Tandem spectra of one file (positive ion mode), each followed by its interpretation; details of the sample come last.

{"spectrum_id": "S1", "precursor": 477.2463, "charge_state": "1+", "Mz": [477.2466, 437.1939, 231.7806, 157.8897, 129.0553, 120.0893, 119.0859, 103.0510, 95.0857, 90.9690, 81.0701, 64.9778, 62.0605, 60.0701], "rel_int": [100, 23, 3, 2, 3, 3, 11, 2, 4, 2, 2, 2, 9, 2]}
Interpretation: Low-mass fragments fit 129.0553 C6H9O3+, 119.0859 C9H11+, 95.0857 C7H11+, 81.0701 C6H9+, 62.0605 C2H8NO+. RT = 4.8 min

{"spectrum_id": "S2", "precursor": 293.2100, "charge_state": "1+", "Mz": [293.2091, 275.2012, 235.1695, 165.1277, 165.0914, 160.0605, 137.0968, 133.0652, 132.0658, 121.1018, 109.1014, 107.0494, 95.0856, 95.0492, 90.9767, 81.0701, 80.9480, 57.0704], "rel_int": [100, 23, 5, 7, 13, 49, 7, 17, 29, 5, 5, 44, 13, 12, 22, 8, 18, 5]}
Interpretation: Tentative composition C16H30NaO3+. Another ion of the same compound would help confirm this. RT = 4.8 min

{"spectrum_id": "S3", "precursor": 76.0396, "charge_state": "1+", "Mz": [76.0396, 58.0656, 58.0292], "rel_int": [100, 15, 32], "label": ["C2H6NO2+ (precursor)", "", "C2H4NO+ loss of H2O"]}
Interpretation: [M+H]+ of C2H5NO2, probably Glycine, NCC(=O)O. Class: Carboxylic acids and derivatives. This scan alone may not settle the call. RT = 4.8 min.
Chance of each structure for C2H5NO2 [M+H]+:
- Glycine, NCC(=O)O, p=0.84
- none of these, p=0.16

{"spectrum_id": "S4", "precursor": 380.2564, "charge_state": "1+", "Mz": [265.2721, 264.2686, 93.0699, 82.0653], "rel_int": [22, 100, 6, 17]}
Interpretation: Likely the lipid SPBP 18:1;O2 (C18H38NO5P, [M+H]+). Some main peaks are unassigned, so the spectrum may be mixed. RT = 4.8 min

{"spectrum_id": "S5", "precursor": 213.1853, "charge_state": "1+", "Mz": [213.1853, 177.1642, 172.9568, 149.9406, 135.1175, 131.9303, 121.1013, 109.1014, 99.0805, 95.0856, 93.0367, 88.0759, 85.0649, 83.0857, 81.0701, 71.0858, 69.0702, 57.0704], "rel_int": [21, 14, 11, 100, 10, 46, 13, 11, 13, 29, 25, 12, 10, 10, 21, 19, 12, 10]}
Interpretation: Ion C13H25O2+, likely [M+H]+ of C13H24O2; structure open. Some main peaks are unassigned, so the spectrum may be mixed. RT = 4.8 min

{"spectrum_id": "S6", "precursor": 337.2350, "charge_state": "1+", "Mz": [337.2353, 319.2253, 315.1260, 305.2569, 195.0637, 135.1171, 109.1014, 97.1014, 95.0855, 90.9768, 83.0857, 81.0701, 80.9481, 71.0859, 69.0702, 67.0546, 57.0704, 55.0548], "rel_int": [100, 2, 4, 2, 2, 2, 2, 5, 7, 2, 5, 7, 2, 2, 8, 2, 4, 2], "label": ["C18H34NaO4+ (precursor)", "C18H32NaO3+ loss of H2O", "", "", "C8H12NaO4+ loss of C10H22", "C10H15+", "C8H13+", "C7H13+", "C7H11+", "", "C6H11+", "C6H9+", "", "C5H11+", "C5H9+", "C5H7+", "C4H9+", "C4H7+"]}
Interpretation: Tentative composition C18H34NaO4+. Another ion of the same compound would help confirm this. RT = 4.9 min

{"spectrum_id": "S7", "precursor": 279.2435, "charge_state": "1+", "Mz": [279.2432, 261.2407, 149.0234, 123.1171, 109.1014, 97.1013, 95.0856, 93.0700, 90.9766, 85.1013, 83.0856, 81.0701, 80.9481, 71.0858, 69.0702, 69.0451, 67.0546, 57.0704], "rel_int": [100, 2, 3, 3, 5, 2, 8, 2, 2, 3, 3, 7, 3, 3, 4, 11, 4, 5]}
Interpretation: Low-mass fragments fit 123.1171 C9H15+, 109.1014 C8H13+, 97.1013 C7H13+, 95.0856 C7H11+, 93.0700 C7H9+, 85.1013 C6H13+, 83.0856 C6H11+, 81.0701 C6H9+, 71.0858 C5H11+, 69.0702 C5H9+, 69.0451 C3H5N2+, 67.0546 C5H7+, 57.0704 C4H9+. Candidate ion formulas, none certain: C17H31N2O+ (83% of fragment height). RT = 4.9 min

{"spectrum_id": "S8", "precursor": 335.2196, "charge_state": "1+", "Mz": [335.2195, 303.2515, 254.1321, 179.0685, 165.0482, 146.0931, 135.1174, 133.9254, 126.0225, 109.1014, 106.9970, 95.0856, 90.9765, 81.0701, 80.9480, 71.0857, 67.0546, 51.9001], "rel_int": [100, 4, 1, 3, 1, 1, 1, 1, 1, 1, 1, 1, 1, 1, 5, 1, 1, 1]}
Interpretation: Tentative composition C18H32NaO4+. This scan alone may not settle the call. RT = 4.9 min

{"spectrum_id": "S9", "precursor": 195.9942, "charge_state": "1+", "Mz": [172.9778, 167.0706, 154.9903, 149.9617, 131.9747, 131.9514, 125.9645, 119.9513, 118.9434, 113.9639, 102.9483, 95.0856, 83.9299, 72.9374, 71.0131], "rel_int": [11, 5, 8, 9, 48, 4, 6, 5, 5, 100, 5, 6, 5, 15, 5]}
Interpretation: Reads as inorganic or metal-containing ion. RT = 4.9 min

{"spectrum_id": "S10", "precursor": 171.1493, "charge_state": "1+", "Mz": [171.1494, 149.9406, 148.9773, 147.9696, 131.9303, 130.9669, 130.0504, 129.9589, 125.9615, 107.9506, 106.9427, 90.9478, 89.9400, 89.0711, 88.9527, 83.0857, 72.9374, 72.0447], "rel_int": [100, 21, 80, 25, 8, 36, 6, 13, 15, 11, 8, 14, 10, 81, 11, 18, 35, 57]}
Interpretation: Ion formula C9H19N2O+; adduct and structure open. Some main peaks are unassigned, so the spectrum may be mixed. RT = 4.9 min

{"spectrum_id": "S11", "precursor": 297.2427, "charge_state": "1+", "Mz": [279.2321, 261.2216, 149.1328, 135.1173, 121.1016, 113.0964, 109.1015, 107.0857, 97.1014, 95.0856, 93.0700, 85.1014, 83.0858, 81.0701, 71.0859, 69.0703, 67.0546, 57.0704], "rel_int": [83, 41, 32, 59, 39, 39, 52, 41, 41, 100, 29, 48, 29, 90, 36, 41, 64, 46], "label": ["C18H31O2+ loss of H2O", "C18H29O+ loss of 2 H2O", "C11H17+ loss of C7H16O3", "C10H15+ loss of C8H18O3", "C9H13+ loss of C9H20O3", "C7H13O+ loss of C11H20O2", "C8H13+ loss of C10H20O3", "C8H11+ loss of C10H22O3", "C7H13+", "C7H11+", "C7H9+", "C6H13+", "C6H11+", "C6H9+", "C5H11+", "C5H9+", "C5H7+", "C4H9+"]}
Interpretation: Tentatively the lipid FA 18:1;O2 (C18H34O4, [M+H-H2O]+). RT = 4.9 min

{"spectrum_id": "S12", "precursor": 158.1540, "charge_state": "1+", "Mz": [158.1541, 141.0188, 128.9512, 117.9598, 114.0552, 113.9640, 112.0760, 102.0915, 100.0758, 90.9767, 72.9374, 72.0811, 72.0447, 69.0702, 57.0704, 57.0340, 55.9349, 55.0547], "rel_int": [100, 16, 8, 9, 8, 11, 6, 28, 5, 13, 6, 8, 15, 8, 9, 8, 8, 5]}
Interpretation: Ion C9H20NO+, likely [M+H]+ of C9H19NO; structure open. RT = 4.9 min

{"spectrum_id": "S13", "precursor": 236.2221, "charge_state": "1+", "Mz": [220.1995, 219.1957, 190.9886, 179.1434, 172.9778, 163.1330, 159.0653, 149.9620, 145.1228, 125.9645, 107.0704, 101.0963, 95.0492, 90.0631, 89.0598, 83.0857, 57.0704, 55.0548], "rel_int": [6, 30, 8, 16, 31, 23, 18, 8, 31, 7, 23, 37, 53, 6, 100, 14, 33, 21], "label": ["", "C12H27O3+ loss of NH3", "", "", "", "C8H19O3+ (piece *OCCOCCOCCCC)", "", "", "", "", "C4H11O3+ loss of C8H19N", "C6H13O+ (piece *CCOCCCC)", "", "", "", "C6H11+ loss of C6H19NO3", "C4H9+ (piece *CCCC)", "C4H7+ loss of C8H23NO3"]}
Interpretation: [M+NH4]+ of C12H26O3, probably 1-[2-(2-butoxyethoxy)ethoxy]butane, CCCCOCCOCCOCCCC. Class: Organooxygen compounds. RT = 4.9 min.
Chance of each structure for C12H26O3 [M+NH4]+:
- 1-[2-(2-butoxyethoxy)ethoxy]butane, CCCCOCCOCCOCCCC, p=0.75
- none of these, p=0.25

{"spectrum_id": "S14", "precursor": 603.2926, "charge_state": "1+", "Mz": [287.2373, 269.2266, 203.1797, 189.1644, 185.1331, 171.1173, 155.0107, 147.1173, 133.1017, 131.0859, 121.1015, 119.0860, 98.9843, 95.0856, 93.0699, 91.0543, 81.0701, 67.0546], "rel_int": [49, 42, 17, 15, 20, 16, 100, 17, 20, 16, 21, 27, 52, 22, 19, 15, 16, 15], "label": ["C20H31O+", "C20H29+", "C15H23+", "C14H21+", "C14H17+", "C13H15+", "C3H8O5P+", "C11H15+", "C10H13+", "C10H11+", "C9H13+", "C9H11+", "H4O4P+", "C7H11+", "C7H9+", "C7H7+", "C6H9+", "C5H7+"]}
Interpretation: Tentative composition C29H48O11P+. RT = 5.0 min

{"spectrum_id": "S15", "precursor": 621.3038, "charge_state": "1+", "Mz": [361.2738, 269.2267, 203.1800, 171.1170, 155.0107, 133.1016, 131.0859, 129.0551, 121.1014, 119.0859, 105.0701, 98.9843, 95.0856, 93.0700, 91.0543, 81.0701, 79.0545, 67.0546], "rel_int": [100, 41, 28, 26, 76, 41, 32, 26, 27, 42, 53, 54, 43, 35, 41, 42, 29, 46], "label": ["C23H37O3+", "C20H29+", "C15H23+", "C13H15+", "C3H8O5P+", "C10H13+", "C10H11+", "C6H9O3+", "C9H13+", "C9H11+", "C8H9+", "H4O4P+", "C7H11+", "C7H9+", "C7H7+", "C6H9+", "C6H7+", "C5H7+"]}
Interpretation: Tentatively the lipid LPI 20:4 (C29H49O12P, [M+H]+). RT = 5.0 min

{"spectrum_id": "S16", "precursor": 351.2150, "charge_state": "1+", "Mz": [351.2148, 333.2031, 316.1028, 277.1779, 263.1619, 209.0786, 196.0611, 179.0683, 179.0341, 151.0388, 125.0213, 109.1017, 95.0857, 93.0314, 81.0701, 80.9481, 69.0702, 60.0448], "rel_int": [100, 12, 16, 8, 70, 26, 7, 9, 32, 7, 7, 9, 19, 7, 20, 7, 6, 7], "label": ["C18H32NaO5+ (precursor)", "", "", "C15H26NaO3+ loss of C3H6O2", "C14H24NaO3+ loss of C4H8O2", "C9H14NaO4+ loss of C9H18O", "", "C8H12NaO3+ loss of C10H20O2", "", "C8H7O3+", "C4H6NaO3+", "C8H13+", "C7H11+", "C4H6NaO+", "C6H9+", "", "C5H9+", ""]}
Interpretation: Ion C18H32NaO5+, likely [M+Na]+ of C18H32O5; structure open. RT = 5.0 min

{"spectrum_id": "S17", "precursor": 272.2587, "charge_state": "1+", "Mz": [272.2582, 255.1958, 238.1887, 237.1849, 219.1744, 201.1643, 195.1385, 121.1015, 113.0963, 109.1014, 107.0856, 95.0856, 95.0492, 85.1014, 81.0701, 71.0858, 69.0703, 57.0704], "rel_int": [8, 36, 8, 100, 27, 19, 8, 15, 42, 12, 14, 18, 14, 21, 13, 13, 13, 18], "label": ["C16H34NO2+ (precursor)", "", "", "", "", "", "", "C9H13+ loss of C7H21NO2", "C7H13O+ loss of C9H21NO", "C8H13+ loss of C8H21NO2", "C8H11+ loss of C8H23NO2", "C7H11+ loss of C9H23NO2", "C6H7O+ loss of C10H27NO", "C6H13+ loss of C10H21NO2", "C6H9+ loss of C10H25NO2", "C5H11+", "C5H9+", "C4H9+"]}
Interpretation: Ion C16H34NO2+, likely [M+NH4]+ of C16H30O2; structure open. RT = 5.0 min

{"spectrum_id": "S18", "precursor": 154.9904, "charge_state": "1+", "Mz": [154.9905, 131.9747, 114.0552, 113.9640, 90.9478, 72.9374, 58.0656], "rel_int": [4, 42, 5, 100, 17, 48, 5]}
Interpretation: Reads as inorganic or metal-containing ion. RT = 5.0 min

{"spectrum_id": "S19", "precursor": 338.2904, "charge_state": "1+", "Mz": [321.2635, 195.1236, 137.0967, 135.1172, 133.0863, 121.1015, 111.1171, 109.1015, 109.0651, 97.1013, 95.0857, 89.0598, 85.1013, 83.0857, 81.0701, 71.0859, 69.0702, 57.0704], "rel_int": [31, 37, 16, 14, 36, 14, 10, 13, 14, 28, 23, 100, 31, 32, 22, 52, 29, 33], "label": ["C17H37O5+ loss of NH3", "C8H19O5+ loss of C9H21N", "C9H13O+", "C10H15+", "", "C9H13+", "C8H15+", "C8H13+", "C7H9O+", "C7H13+", "C7H11+", "", "C6H13+", "C6H11+", "C6H9+", "C5H11+", "C5H9+", "C4H9+"]}
Interpretation: Ion C17H40NO5+, likely [M+NH4]+ of C17H36O5; structure open. This scan alone may not settle the call. RT = 5.0 min

{"spectrum_id": "S20", "precursor": 344.2799, "charge_state": "1+", "Mz": [302.0197, 295.2271, 281.2479, 277.2168, 133.1017, 123.1171, 112.0998, 109.1015, 99.0442, 97.1014, 95.0856, 95.0493, 90.9767, 83.0857, 81.0701, 67.0546, 57.0704, 55.0547], "rel_int": [32, 61, 41, 33, 31, 26, 100, 52, 33, 26, 89, 34, 46, 37, 79, 43, 32, 28], "label": ["", "C18H31O3+ loss of CH7NO", "C18H33O2+ loss of CH5NO2", "C18H29O2+ loss of CH9NO2", "C10H13+", "C9H15+", "", "C8H13+", "C5H7O2+", "C7H13+", "C7H11+", "C6H7O+", "", "C6H11+", "C6H9+", "C5H7+", "C4H9+", "C4H7+"]}
Interpretation: Ion C19H38NO4+, likely [M+NH4]+ of C19H34O4; structure open. RT = 5.0 min

{"spectrum_id": "S21", "precursor": 227.2006, "charge_state": "1+", "Mz": [227.2007, 163.9651, 149.1328, 135.1172, 134.9626, 121.1015, 117.9598, 116.9519, 109.1014, 107.0857, 95.0856, 93.0700, 90.9766, 83.0857, 81.0701, 71.0495, 69.0702, 67.0546], "rel_int": [100, 38, 14, 22, 14, 19, 14, 24, 48, 16, 66, 16, 14, 18, 34, 13, 16, 18], "label": ["C14H27O2+ (precursor)", "", "C11H17+ loss of C3H10O2", "", "", "C9H13+ loss of C5H14O2", "", "", "C8H13+ loss of C6H14O2", "C8H11+ loss of C6H16O2", "C7H11+ loss of C7H16O2", "C7H9+ loss of C7H18O2", "", "C6H11+ loss of C8H16O2", "C6H9+ loss of C8H18O2", "C4H7O+ loss of C10H20O", "C5H9+ loss of C9H18O2", "C5H7+ loss of C9H20O2"]}
Interpretation: Ion C14H27O2+, likely [M+H]+ of C14H26O2; structure open. RT = 5.0 min.
Chance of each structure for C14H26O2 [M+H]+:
- oxacyclopentadecan-8-one, O=C1CCCCCCCOCCCCCC1, p=0.06
- 14-hydroxytetradec-9-en-2-one, CC(=O)CCCCCCC=CCCCCO, p=0.05
- tetradeca-5,9-diene-1,14-diol, OCCCCC=CCCC=CCCCCO, p=0.04
- none of these, p=0.85

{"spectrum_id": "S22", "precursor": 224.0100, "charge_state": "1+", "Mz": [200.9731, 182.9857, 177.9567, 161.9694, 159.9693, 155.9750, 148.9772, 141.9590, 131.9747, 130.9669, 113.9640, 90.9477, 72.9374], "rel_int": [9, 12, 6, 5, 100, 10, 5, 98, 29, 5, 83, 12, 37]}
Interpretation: Reads as inorganic or metal-containing ion. RT = 5.0 min

{"spectrum_id": "S23", "precursor": 194.1183, "charge_state": "1+", "Mz": [194.1183, 172.9776, 167.0705, 154.9903, 149.9617, 148.9771, 136.0479, 135.0445, 131.9747, 129.9793, 125.9646, 113.9640, 112.9670, 111.9686, 107.0493, 95.0492, 72.9374, 58.0656], "rel_int": [100, 3, 4, 4, 3, 3, 4, 56, 20, 3, 2, 39, 3, 7, 3, 5, 6, 17], "label": ["C11H16NO2+ (precursor)", "", "", "", "", "", "", "C8H7O2+ loss of C3H9N", "", "", "", "", "", "", "C7H7O+ loss of C4H9NO", "C6H7O+ loss of C5H9NO", "", "C3H8N+ loss of C8H8O2"]}
Interpretation: Tentatively (4-carboxyphenyl)methyl-trimethylazanium, C[N+](C)(C)Cc1ccc(C(=O)O)cc1 (C11H16NO2, [M]+). RT = 5.0 min.
Chance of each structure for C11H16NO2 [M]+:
- (4-carboxyphenyl)methyl-trimethylazanium, C[N+](C)(C)Cc1ccc(C(=O)O)cc1, p=0.59
- none of these, p=0.41

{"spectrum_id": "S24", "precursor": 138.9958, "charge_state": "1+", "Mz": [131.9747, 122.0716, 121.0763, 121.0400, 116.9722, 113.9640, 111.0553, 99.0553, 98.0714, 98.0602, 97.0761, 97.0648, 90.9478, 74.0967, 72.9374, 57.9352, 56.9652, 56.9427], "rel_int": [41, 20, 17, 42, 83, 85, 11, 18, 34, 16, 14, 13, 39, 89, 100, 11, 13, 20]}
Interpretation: Unknown. RT = 5.1 min

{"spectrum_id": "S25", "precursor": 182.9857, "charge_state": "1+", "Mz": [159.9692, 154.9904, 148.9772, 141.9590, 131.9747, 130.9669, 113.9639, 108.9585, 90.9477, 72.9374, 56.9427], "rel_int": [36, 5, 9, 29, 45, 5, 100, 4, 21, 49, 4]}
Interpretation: Reads as inorganic or metal-containing ion. RT = 5.1 min

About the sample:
Organism or sample type: Mus musculus
Acquired on: Q Exactive
This injection: time: 10 weeks; material: blood plasma
Study: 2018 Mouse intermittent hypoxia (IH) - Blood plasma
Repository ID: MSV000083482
